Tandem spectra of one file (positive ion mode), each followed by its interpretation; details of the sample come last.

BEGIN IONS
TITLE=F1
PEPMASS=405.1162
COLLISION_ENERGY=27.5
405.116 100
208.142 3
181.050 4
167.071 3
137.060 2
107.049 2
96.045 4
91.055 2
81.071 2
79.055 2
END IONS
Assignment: Small ions: 107.049 C7H7O+, 96.045 C5H6NO+, 91.055 C7H7+, 81.071 C6H9+, 79.055 C6H7+. Often a marker: 91.055 (benzyl or tropylium); isomers are possible.

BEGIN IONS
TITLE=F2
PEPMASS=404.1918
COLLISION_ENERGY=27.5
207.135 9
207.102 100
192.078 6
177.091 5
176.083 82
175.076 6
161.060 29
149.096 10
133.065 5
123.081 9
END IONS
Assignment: [M+NH4]+ of C18H26O9; a weak lead is Juniperoside, COc1cc(C=CCOC2OC(CO)C(O)C(O)C2O)cc(OC)c1OC or something close to it.
Candidates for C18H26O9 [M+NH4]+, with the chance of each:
- Juniperoside, COc1cc(C=CCOC2OC(CO)C(O)C(O)C2O)cc(OC)c1OC (0.15)
- something else (0.85)
Assigned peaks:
- 123.081: C8H11O+
- 133.065: C9H9O+
- 149.096: C10H13O+
- 161.060: C10H9O2+
- 175.076: C11H11O2+
- 176.083: C11H12O2+•
- 177.091: C11H13O2+
- 207.102: C12H15O3+

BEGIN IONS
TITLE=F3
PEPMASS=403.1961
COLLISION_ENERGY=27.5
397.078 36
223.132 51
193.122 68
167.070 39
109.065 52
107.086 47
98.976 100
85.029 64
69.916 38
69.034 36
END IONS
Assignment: Best ion formula, uncertain: C19H31O9+.
Candidates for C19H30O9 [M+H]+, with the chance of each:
- CC(=O)C=CC12OC1(C)CC(O)C(OC1OC(CO)C(O)C(O)C1O)C2(C)C (0.08)
- CC(=O)C=CC12OC1(C)C(OC1OC(CO)C(O)C(O)C1O)C(O)CC2(C)C (0.05)
- something else (0.87)
Assigned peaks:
- 69.034: C4H5O+
- 85.029: C4H5O2+
- 107.086: C8H11+
- 109.065: C7H9O+
- 167.070: C9H11O3+
- 193.122: C12H17O2+

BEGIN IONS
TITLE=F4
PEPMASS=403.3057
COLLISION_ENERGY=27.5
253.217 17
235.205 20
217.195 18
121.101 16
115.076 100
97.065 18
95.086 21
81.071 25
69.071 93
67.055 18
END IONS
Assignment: Likely formula C22H42O6 ([M+H]+, ion C22H43O6+).
Assigned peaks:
- 67.055: C5H7+
- 69.071: C5H9+
- 81.071: C6H9+
- 95.086: C7H11+
- 97.065: C6H9O+
- 115.076: C6H11O2+
- 121.101: C9H13+
- 217.195: C16H25+
- 253.217: C16H29O2+

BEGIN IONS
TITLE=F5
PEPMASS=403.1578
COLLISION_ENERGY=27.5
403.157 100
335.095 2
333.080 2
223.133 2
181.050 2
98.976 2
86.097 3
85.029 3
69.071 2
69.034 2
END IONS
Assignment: Neutral losses: C5H8 to 335.095. Small ions: 86.097 C5H12N+, 85.029 C4H5O2+, 69.071 C5H9+, 69.034 C4H5O+. Often a marker: 86.097 (leucine or isoleucine immonium); isomers are possible.

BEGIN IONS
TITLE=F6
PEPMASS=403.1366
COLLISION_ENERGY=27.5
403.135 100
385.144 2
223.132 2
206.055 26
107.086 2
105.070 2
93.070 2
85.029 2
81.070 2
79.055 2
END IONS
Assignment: [M+Na]+ of C19H24O8; a weak lead is COc1cc(C(O)C(CO)Oc2c(OC)cc(CO)cc2OC)ccc1O or something close to it.
Candidates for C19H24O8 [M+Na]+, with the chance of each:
- COc1cc(C(O)C(CO)Oc2c(OC)cc(CO)cc2OC)ccc1O (0.28)
- something else (0.72)
Assigned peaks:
- 79.055: C6H7+
- 81.070: C6H9+
- 85.029: C4H5O2+
- 93.070: C7H9+
- 105.070: C8H9+
- 107.086: C8H11+
- 206.055: C9H11NaO4+•
- 223.132: C11H20NaO3+
- 403.135: C19H24NaO8+ (precursor)

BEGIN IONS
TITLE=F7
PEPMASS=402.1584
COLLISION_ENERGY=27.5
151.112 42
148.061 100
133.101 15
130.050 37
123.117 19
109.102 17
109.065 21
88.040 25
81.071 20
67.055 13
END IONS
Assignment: Formula candidates: C18H28NO7S+ (100% of fragment height). Assuming C18H28NO7S+: fragments: 151.112 C10H15O+, 148.061 C5H10NO4+, 133.101 C10H13+, 130.050 C5H8NO3+, 123.117 C9H15+, 109.102 C8H13+, 109.065 C7H9O+, 88.040 C3H6NO2+, 81.071 C6H9+, 67.055 C5H7+.

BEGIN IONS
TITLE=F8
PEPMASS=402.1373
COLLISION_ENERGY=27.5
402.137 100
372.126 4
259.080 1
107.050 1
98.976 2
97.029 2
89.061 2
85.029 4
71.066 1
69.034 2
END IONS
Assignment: Formula candidates: C15H25NNaO10+ (82% of fragment height); C21H24NO5S+ (78% of fragment height). If right, neutral C15H25NO10, [M+Na]+. Assuming C15H25NNaO10+: fragments: 372.126 C14H23NNaO9+, 259.080 C9H16NaO7+, 107.050 C7H7O+, 97.029 C5H5O2+, 89.061 C4H9O2+, 85.029 C4H5O2+, 69.034 C4H5O+.

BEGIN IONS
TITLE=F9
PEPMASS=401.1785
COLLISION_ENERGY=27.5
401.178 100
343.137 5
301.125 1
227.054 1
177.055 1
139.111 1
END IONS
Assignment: Unassigned.

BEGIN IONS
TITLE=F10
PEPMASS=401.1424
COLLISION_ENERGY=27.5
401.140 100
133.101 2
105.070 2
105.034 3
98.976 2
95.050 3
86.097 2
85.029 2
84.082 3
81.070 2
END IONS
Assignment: Small ions: 133.101 C10H13+, 105.070 C8H9+, 95.050 C6H7O+, 86.097 C5H12N+, 85.029 C4H5O2+, 84.082 C5H10N+, 81.070 C6H9+. Often a marker: 86.097 (leucine or isoleucine immonium), 84.082 (lysine or pipecolate immonium); isomers are possible.

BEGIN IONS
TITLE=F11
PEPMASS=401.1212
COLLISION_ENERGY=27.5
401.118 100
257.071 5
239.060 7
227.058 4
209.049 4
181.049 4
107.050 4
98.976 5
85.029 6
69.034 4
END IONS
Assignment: Small ions: 107.050 C7H7O+, 85.029 C4H5O2+, 69.034 C4H5O+.

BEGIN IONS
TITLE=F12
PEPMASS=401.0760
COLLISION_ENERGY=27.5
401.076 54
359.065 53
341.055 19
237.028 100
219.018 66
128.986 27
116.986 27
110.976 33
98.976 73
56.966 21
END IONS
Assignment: Probably not a sample metabolite as such: calcium adduct ion, CaC15H21O10+.

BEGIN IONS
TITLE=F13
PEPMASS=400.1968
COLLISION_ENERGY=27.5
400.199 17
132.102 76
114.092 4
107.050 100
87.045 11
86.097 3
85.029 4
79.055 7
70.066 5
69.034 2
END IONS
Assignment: Best ion formula, uncertain: C19H30NO8+.
Assigned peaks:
- 70.066: C4H8N+
- 79.055: C6H7+
- 87.045: C4H7O2+
- 107.050: C7H7O+
- 114.092: C6H12NO+
- 132.102: C6H14NO2+
- 400.199: C19H30NO8+ (precursor)

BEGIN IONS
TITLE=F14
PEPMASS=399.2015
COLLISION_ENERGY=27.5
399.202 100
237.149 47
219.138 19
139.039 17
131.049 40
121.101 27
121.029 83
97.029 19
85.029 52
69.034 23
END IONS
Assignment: Likely formula C20H30O8 ([M+H]+, ion C20H31O8+).
Assigned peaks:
- 69.034: C4H5O+
- 85.029: C4H5O2+
- 97.029: C5H5O2+
- 121.029: C7H5O2+
- 121.101: C9H13+
- 131.049: C9H7O+
- 139.039: C7H7O3+
- 219.138: C14H19O2+
- 237.149: C14H21O3+
- 399.202: C20H31O8+ (precursor)

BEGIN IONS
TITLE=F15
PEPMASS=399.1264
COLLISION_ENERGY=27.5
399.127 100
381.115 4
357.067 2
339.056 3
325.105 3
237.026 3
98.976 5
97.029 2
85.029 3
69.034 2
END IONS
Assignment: Small ions: 97.029 C5H5O2+, 85.029 C4H5O2+, 69.034 C4H5O+.

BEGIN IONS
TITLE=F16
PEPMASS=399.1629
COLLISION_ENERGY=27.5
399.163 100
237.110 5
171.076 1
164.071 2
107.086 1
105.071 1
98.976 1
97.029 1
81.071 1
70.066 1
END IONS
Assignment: Formula candidates: C15H23N6O7+ (88% of fragment height). Neutral losses: C6H10O5 to 237.110. Small ions: 171.076 C7H11N2O3+, 107.086 C8H11+, 105.071 C8H9+, 97.029 C5H5O2+, 81.071 C6H9+, 70.066 C4H8N+.

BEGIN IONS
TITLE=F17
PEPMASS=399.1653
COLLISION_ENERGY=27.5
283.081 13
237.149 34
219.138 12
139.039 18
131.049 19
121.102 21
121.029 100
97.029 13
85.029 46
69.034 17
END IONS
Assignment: Best ion formula, uncertain: C19H27O9+.
Candidates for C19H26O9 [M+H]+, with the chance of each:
- O=C(OCC1OC(OC2CCCCC2O)C(O)C(O)C1O)c1ccc(O)cc1 (0.38)
- something else (0.62)
Assigned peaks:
- 69.034: C4H5O+
- 85.029: C4H5O2+
- 97.029: C5H5O2+
- 121.029: C7H5O2+
- 121.102: C9H13+
- 131.049: C9H7O+
- 139.039: C7H7O3+
- 219.138: C14H19O2+
- 237.149: C14H21O3+
- 283.081: C13H15O7+

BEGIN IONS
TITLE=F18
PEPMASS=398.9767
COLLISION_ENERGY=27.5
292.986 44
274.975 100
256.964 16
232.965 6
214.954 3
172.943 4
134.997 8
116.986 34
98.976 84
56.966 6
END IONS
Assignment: Reads as inorganic or metal-containing ion.

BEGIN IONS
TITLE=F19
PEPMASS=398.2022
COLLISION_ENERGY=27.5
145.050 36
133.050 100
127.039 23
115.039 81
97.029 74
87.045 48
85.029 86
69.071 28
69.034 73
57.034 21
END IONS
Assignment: [M+NH4]+ of C16H28O10; a weak lead is 3-Methyl-3-butenyl apiosyl-(1->6)-glucoside, C=C(C)CCOC1OC(COC2OCC(O)(CO)C2O)C(O)C(O)C1O or something close to it.
Candidates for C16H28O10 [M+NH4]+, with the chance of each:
- 3-Methyl-3-butenyl apiosyl-(1->6)-glucoside, C=C(C)CCOC1OC(COC2OCC(O)(CO)C2O)C(O)C(O)C1O (0.10)
- something else (0.90)
Assigned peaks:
- 57.034: C3H5O+
- 69.034: C4H5O+
- 69.071: C5H9+
- 85.029: C4H5O2+
- 87.045: C4H7O2+
- 97.029: C5H5O2+
- 115.039: C5H7O3+
- 127.039: C6H7O3+
- 133.050: C5H9O4+
- 145.050: C6H9O4+

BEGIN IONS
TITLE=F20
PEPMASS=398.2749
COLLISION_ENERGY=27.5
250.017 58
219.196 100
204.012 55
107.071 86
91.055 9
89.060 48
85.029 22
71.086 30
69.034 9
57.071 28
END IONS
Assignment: Best ion formula, uncertain: C18H40NO8+.
Assigned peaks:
- 57.071: C4H9+
- 69.034: C4H5O+
- 71.086: C5H11+
- 85.029: C4H5O2+
- 89.060: C4H9O2+
- 91.055: C7H7+
- 107.071: C4H11O3+
- 219.196: C12H27O3+

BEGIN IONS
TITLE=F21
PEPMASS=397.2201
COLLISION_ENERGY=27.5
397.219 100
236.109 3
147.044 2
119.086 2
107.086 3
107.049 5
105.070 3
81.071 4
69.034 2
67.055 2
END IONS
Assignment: Small ions: 119.086 C9H11+, 107.086 C8H11+, 107.049 C7H7O+, 105.070 C8H9+, 81.071 C6H9+, 69.034 C4H5O+, 67.055 C5H7+.

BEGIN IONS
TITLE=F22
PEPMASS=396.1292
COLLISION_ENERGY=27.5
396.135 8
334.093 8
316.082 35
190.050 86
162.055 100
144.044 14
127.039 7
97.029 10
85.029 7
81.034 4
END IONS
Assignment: Formula candidates: C18H22NO9+ (96% of fragment height). If right, neutral C18H18O9, [M+NH4]+. Assuming C18H22NO9+: assigned ions: 334.093 C16H16NO7+, 316.082 C16H14NO6+, 190.050 C10H8NO3+, 162.055 C9H8NO2+, 127.039 C6H7O3+, 97.029 C5H5O2+, 85.029 C4H5O2+, 81.034 C5H5O+.

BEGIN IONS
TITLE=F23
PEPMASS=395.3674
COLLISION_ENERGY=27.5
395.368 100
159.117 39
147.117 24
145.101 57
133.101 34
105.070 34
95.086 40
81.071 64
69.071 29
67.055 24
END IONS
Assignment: Likely formula C29H50O2 ([M+H-2H2O]+, ion C29H47+).
Assigned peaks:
- 67.055: C5H7+
- 69.071: C5H9+
- 81.071: C6H9+
- 95.086: C7H11+
- 105.070: C8H9+
- 133.101: C10H13+
- 145.101: C11H13+
- 147.117: C11H15+
- 159.117: C12H15+
- 395.368: C29H47+ (precursor)

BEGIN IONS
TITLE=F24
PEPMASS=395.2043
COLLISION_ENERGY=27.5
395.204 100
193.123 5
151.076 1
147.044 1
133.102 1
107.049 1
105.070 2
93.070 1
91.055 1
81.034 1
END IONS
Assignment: Best ion formula, uncertain: C19H32NaO7+. This spectrum alone may not be enough to confirm it.
Assigned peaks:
- 81.034: C5H5O+
- 91.055: C7H7+
- 93.070: C7H9+
- 105.070: C8H9+
- 107.049: C7H7O+
- 133.102: C10H13+
- 147.044: C9H7O2+
- 151.076: C9H11O2+
- 193.123: C12H17O2+
- 395.204: C19H32NaO7+ (precursor)

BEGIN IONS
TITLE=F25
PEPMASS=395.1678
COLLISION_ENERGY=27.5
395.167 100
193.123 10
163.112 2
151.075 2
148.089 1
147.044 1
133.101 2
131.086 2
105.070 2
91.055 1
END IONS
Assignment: Formula candidates: C18H28NaO8+ (96% of fragment height). If right, neutral C18H28O8, [M+Na]+. Assuming C18H28NaO8+: fragments: 193.123 C12H17O2+, 163.112 C11H15O+, 151.075 C9H11O2+, 147.044 C9H7O2+, 133.101 C10H13+, 131.086 C10H11+, 105.070 C8H9+, 91.055 C7H7+.

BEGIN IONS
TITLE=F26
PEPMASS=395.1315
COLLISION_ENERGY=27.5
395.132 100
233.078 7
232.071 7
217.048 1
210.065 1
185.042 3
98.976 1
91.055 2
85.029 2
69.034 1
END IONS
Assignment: Likely Syringin, COc1cc(C=CCO)cc(OC)c1OC1OC(CO)C(O)C(O)C1O or a close isomer (C17H24O9, [M+Na]+).
Candidates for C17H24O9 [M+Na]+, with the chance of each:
- Syringin, COc1cc(C=CCO)cc(OC)c1OC1OC(CO)C(O)C(O)C1O (0.78)
- something else (0.22)
Assigned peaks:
- 69.034: C4H5O+
- 85.029: C4H5O2+
- 91.055: C7H7+
- 185.042: C6H10NaO5+
- 217.048: C10H10NaO4+
- 232.071: C11H13NaO4+•
- 233.078: C11H14NaO4+
- 395.132: C17H24NaO9+ (precursor)

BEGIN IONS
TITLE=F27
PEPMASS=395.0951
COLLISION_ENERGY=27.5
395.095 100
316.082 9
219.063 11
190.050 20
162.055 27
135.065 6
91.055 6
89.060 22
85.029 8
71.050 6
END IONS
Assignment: Neutral losses: C6H8O6 to 219.063. Small ions: 91.055 C7H7+, 89.060 C4H9O2+, 85.029 C4H5O2+, 71.050 C4H7O+. Often a marker: 91.055 (benzyl or tropylium), 89.060 (polyethylene glycol unit); isomers are possible.

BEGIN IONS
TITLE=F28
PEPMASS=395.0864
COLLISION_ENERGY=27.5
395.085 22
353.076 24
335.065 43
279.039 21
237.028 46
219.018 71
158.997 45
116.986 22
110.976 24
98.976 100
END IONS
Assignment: Probably not a sample metabolite as such: calcium adduct ion, CaC13H23O11+.

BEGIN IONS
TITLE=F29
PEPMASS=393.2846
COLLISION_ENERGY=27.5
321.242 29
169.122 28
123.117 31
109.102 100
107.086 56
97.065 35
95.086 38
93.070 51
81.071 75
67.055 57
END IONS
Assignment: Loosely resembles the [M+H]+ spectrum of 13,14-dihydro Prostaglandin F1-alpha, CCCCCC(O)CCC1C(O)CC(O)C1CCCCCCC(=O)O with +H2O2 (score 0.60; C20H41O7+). Formula candidates: C20H41O7+ (91% of fragment height). If right, neutral C20H40O7, [M+H]+. Assuming C20H41O7+: assigned ions: 321.242 C20H33O3+, 169.122 C10H17O2+, 123.117 C9H15+, 109.102 C8H13+, 107.086 C8H11+, 97.065 C6H9O+, 95.086 C7H11+, 93.070 C7H9+, 81.071 C6H9+, 67.055 C5H7+.

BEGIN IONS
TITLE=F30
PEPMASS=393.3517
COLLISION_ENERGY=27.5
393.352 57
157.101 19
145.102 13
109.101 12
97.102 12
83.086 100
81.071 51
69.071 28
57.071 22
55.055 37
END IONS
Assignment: Best ion formula, uncertain: C29H45+.
Candidates, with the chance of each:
- 7alpha-Hydroxystigmasterol, CCC(C=CC(C)C1CCC2C3C(O)C=C4CC(O)CCC4(C)C3CCC12C)C(C)C as [M+H-2H2O]+ (0.08)
- CCC(C=CC(C)C1CCC2C3C=CC4=CC=CCC4(C)C3CCC12C)C(C)C as [M+H]+ (0.05)
- CCC(C=CC(C)C1CCC2C3CC=C4CC(O)CC(O)C4(C)C3CCC12C)C(C)C as [M+H-2H2O]+ (0.05)
- something else (0.82)
Assigned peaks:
- 55.055: C4H7+
- 57.071: C4H9+
- 69.071: C5H9+
- 81.071: C6H9+
- 83.086: C6H11+
- 97.102: C7H13+
- 109.101: C8H13+
- 145.102: C11H13+
- 157.101: C12H13+
- 393.352: C29H45+ (precursor)

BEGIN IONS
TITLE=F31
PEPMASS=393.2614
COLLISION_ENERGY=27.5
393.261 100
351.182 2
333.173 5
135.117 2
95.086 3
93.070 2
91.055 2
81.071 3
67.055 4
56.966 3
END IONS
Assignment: Small ions: 135.117 C10H15+, 95.086 C7H11+, 93.070 C7H9+, 91.055 C7H7+, 81.071 C6H9+, 67.055 C5H7+. Often a marker: 91.055 (benzyl or tropylium); isomers are possible.

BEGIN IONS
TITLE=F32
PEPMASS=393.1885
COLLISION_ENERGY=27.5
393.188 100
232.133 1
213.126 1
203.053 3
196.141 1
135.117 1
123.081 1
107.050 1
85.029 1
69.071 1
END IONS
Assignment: Best ion formula, uncertain: C19H30NaO7+.
Assigned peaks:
- 69.071: C5H9+
- 85.029: C4H5O2+
- 107.050: C7H7O+
- 123.081: C8H11O+
- 135.117: C10H15+
- 203.053: C6H12NaO6+
- 213.126: C13H18NaO+
- 393.188: C19H30NaO7+ (precursor)

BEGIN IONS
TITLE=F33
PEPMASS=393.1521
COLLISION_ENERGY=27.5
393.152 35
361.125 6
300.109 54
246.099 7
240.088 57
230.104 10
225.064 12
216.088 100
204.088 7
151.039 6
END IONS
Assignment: [M+H]+ of C16H20N6O6; best candidate, uncertain: COC(=O)NC(C(=O)OC)C(O)Cc1c(C)nc2n(C)c3nc[nH]c3c(=O)n12. Class: Carboxylic acids and derivatives.
Candidates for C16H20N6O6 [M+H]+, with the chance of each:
- COC(=O)NC(C(=O)OC)C(O)Cc1c(C)nc2n(C)c3nc[nH]c3c(=O)n12 (0.65)
- COC(=O)NC(CC(O)c1c(C)nc2n(C)c3nc[nH]c3c(=O)n12)C(=O)OC (in silico) (0.03)
- something else (0.32)
Assigned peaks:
- 151.039: C8H7O3+
- 204.088: C9H10N5O+
- 216.088: C10H10N5O+
- 300.109: C14H14N5O3+ (loss of C2H7NO3)
- 361.125: C15H17N6O5+ (loss of CH4O)
- 393.152: C16H21N6O6+ (precursor)

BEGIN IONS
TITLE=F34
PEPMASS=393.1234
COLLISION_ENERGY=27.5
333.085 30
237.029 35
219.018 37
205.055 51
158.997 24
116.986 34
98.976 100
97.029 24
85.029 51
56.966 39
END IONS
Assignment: Small ions: 97.029 C5H5O2+, 85.029 C4H5O2+.

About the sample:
Organism listed for the study: Salix chienii
MS platform: Q Exactive
Project: Reference metabolome of Salix chienii, several tissues, redundant spectra removed
